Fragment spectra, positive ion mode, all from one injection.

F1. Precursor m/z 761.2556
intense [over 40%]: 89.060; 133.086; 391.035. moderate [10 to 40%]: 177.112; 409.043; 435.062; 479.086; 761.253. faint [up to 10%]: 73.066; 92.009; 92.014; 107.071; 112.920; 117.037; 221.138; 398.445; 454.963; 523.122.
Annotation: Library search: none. No formula scored well. Fragments with one fitting formula: 133.086 C6H13O3+, 107.071 C4H11O3+, 89.060 C4H9O2+. Elutes at 1800 s.

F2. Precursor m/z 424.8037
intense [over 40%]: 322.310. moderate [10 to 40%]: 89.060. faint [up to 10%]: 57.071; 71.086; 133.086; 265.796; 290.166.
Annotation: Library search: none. No formula scored well. Fragments with one fitting formula: 133.086 C6H13O3+, 89.060 C4H9O2+, 71.086 C5H11+. Elutes at 2231 s.

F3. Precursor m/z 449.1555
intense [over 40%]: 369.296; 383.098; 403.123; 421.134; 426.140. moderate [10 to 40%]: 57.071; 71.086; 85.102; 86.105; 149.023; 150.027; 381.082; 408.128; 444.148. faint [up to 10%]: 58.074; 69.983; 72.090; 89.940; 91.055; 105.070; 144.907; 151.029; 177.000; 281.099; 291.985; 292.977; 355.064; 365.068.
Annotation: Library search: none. No formula scored well. Fragments with one fitting formula: 149.023 C8H5O3+, 105.070 C8H9+, 91.055 C7H7+, 85.102 C6H13+, 71.086 C5H11+. Elutes at 2137 s.

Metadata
Acquired on: Q Exactive
Sample: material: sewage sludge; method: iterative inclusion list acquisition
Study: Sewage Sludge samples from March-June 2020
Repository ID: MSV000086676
